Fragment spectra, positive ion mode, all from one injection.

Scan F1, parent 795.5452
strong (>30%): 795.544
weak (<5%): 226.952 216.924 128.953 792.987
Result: Best ion formula, uncertain: C39H80NaO14+. This ion alone may not settle the call. Eluted at 7.7 min.

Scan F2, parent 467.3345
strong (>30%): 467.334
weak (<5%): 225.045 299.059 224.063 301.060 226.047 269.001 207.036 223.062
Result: Likely siloxane background ion. Eluted at 7.7 min.

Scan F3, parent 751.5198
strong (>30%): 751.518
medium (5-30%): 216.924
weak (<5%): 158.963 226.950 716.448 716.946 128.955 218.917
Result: Best ion formula, uncertain: C37H76NaO13+. This ion alone may not settle the call. Eluted at 7.7 min.

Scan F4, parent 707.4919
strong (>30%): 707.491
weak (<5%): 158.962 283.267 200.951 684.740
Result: Best ion formula, uncertain: C35H72NaO12+. This ion alone may not settle the call. Eluted at 7.7 min.

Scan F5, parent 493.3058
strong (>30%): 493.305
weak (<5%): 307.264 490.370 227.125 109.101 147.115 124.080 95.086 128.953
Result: Best ion formula, uncertain: C30H41N2O4+. A better scan would help confirm this. Eluted at 7.9 min.

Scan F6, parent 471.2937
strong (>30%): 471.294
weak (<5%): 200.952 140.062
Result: Best ion formula, uncertain: C25H43O8+. A better scan would help confirm this. Eluted at 7.9 min.

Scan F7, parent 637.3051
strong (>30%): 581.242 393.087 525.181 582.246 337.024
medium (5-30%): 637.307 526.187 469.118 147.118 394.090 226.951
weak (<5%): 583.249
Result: Best ion formula, uncertain: C33H51O8P2+. Eluted at 8.2 min.
Candidates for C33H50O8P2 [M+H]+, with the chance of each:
  CC(C)(C)c1ccc(OP2(=O)OCC3(CO2)COP(=O)(Oc2ccc(C(C)(C)C)cc2C(C)(C)C)OC3)c(C(C)(C)C)c1 (0.47)
  other (0.53)
Assigned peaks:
  m/z 337.024 C11H15O8P2+
  m/z 393.087 C15H23O8P2+
  m/z 469.118 C21H27O8P2+
  m/z 525.181 C25H35O8P2+
  m/z 581.242 C29H43O8P2+ loss of C4H8
  m/z 637.307 C33H51O8P2+ (precursor)

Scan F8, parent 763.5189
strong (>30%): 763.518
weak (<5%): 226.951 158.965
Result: Best ion formula, uncertain: C38H76NaO13+. A better scan would help confirm this. Eluted at 8.2 min.

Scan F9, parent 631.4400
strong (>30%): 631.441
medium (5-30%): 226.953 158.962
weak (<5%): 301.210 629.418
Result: Best ion formula, uncertain: C32H64NaO10+. This ion alone may not settle the call. Eluted at 8.3 min.

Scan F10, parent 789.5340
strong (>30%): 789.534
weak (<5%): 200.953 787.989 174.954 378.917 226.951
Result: Best ion formula, uncertain: C40H78NaO13+. This ion alone may not settle the call. Eluted at 8.3 min.

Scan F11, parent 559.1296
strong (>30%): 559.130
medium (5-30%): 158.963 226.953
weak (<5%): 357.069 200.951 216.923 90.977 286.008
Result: Likely siloxane background ion. A better scan would help confirm this. Eluted at 8.3 min.

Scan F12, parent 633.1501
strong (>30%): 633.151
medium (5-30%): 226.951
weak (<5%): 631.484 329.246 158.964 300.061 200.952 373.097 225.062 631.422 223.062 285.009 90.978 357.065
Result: Best ion formula, uncertain: C33H31Cl2N4O3S+. A better scan would help confirm this. Eluted at 8.9 min.

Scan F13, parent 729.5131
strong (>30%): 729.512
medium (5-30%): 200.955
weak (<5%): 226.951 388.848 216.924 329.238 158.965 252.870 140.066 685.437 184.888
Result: Best ion formula, uncertain: C38H74NaO11+. This ion alone may not settle the call. Eluted at 8.9 min.

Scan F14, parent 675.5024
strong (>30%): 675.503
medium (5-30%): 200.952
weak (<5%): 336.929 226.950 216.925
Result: Likely inorganic or metal-containing ion. Eluted at 9.0 min.

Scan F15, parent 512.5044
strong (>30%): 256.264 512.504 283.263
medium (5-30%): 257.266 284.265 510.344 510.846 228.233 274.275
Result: Composition C32H66NO3+; not identified further. A better scan would help confirm this. Eluted at 9.0 min.
Assigned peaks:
  m/z 228.233 C14H30NO+
  m/z 256.264 C16H34NO+
  m/z 283.263 C18H35O2+
  m/z 512.504 C32H66NO3+ (precursor)

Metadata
Source given for the study: Marine Sediment
Mass spectrometer: impact
Run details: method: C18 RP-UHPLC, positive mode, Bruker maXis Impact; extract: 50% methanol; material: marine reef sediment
Title: SEED Sediment Samples Dec 2018
Tags: Marine Sediment, Reef, Soil
